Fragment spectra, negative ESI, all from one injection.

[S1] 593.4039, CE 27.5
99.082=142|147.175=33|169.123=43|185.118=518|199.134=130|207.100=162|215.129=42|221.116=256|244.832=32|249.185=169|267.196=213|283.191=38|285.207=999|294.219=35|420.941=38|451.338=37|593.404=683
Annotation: By mass alone: 99.082 C6H11O-.

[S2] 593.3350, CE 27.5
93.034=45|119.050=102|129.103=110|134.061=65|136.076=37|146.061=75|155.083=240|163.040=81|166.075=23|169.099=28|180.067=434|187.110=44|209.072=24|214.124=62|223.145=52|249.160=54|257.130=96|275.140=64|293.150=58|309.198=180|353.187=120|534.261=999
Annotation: Formula candidates: C33H45N4O6-, score 0.21. Losses from the precursor: C3H9N to 534.261. By mass alone: 155.083 C7H11N2O2-, 129.103 C6H13N2O-, 119.050 C8H7O-.

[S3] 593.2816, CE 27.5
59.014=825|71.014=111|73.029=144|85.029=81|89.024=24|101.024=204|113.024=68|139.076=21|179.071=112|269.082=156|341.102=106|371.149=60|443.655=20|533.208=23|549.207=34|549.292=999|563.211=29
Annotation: C27H45O14-; most likely C27H46O14 as [M-H]-. No structure assigned. (p = 0.85).
Peak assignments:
  59.014 = C2H3O2-
  71.014 = C3H3O2-
  73.029 = C3H5O2-
  85.029 = C4H5O2-
  101.024 = C4H5O3-
  113.024 = C5H5O3-
  179.071 = C10H11O3-
  269.082 = C16H13O4-
  549.292 = C26H45O12- loss of CO2

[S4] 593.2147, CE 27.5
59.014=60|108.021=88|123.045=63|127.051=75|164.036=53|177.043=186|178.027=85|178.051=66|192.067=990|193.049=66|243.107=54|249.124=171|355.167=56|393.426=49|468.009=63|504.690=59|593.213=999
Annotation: By mass alone: 127.051 C5H7N2O2-, 59.014 C2H3O2-.

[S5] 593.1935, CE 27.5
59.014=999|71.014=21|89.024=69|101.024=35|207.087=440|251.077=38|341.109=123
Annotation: Formula candidates: C21H37O19-, score 0.80; C34H29N2O8-, score 0.18. Assuming C21H37O19-: fragment formulas: 341.109 C12H21O11-, 207.087 C8H15O6-, 89.024 C3H5O3-, 59.014 C2H3O2-.

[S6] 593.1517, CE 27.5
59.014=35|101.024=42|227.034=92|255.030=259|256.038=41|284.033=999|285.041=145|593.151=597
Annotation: Tentatively kaempferol-3-O-rutinoside, CC1OC(OCC2OC(Oc3c(-c4ccc(O)cc4)oc4cc(O)cc(O)c4c3=O)C(O)C(O)C2O)C(O)C(O)C1O or a related isomer (C27H30O15, [M-H]-). Likely class: Flavonoids. (p = 0.65).
Peak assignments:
  101.024 = C4H5O3-
  284.033 = C15H8O6-•
  285.041 = C15H9O6-
  593.151 = C27H29O15- (precursor)
Candidates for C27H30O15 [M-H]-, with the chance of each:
  kaempferol-3-O-rutinoside, CC1OC(OCC2OC(Oc3c(-c4ccc(O)cc4)oc4cc(O)cc(O)c4c3=O)C(O)C(O)C2O)C(O)C(O)C1O (0.65)
  Kaempferol-3-O-glucoside-3''-rhamnoside, CC1OC(OC2C(O)C(CO)OC(Oc3c(-c4ccc(O)cc4)oc4cc(O)cc(O)c4c3=O)C2O)C(O)C(O)C1O (0.03)
  Kaempferol-7-O-neohesperidoside, CC1OC(OC2C(Oc3c(-c4ccc(O)cc4)oc4cc(O)cc(O)c4c3=O)OC(CO)C(O)C2O)C(O)C(O)C1O (0.03)
  none of these (0.29)

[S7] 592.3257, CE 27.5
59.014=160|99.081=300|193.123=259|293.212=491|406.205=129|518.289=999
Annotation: By mass alone: 99.081 C6H11O-, 59.014 C2H3O2-.

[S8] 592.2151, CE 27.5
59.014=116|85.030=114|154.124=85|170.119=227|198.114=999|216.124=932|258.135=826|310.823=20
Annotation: Formula candidates: C27H34N3O12-, score 0.48. By mass alone: 170.119 C9H16NO2-, 85.030 C4H5O2-, 59.014 C2H3O2-.

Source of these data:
Source given for the study: Selaginella moellendorffii
Instrument: Q Exactive
Data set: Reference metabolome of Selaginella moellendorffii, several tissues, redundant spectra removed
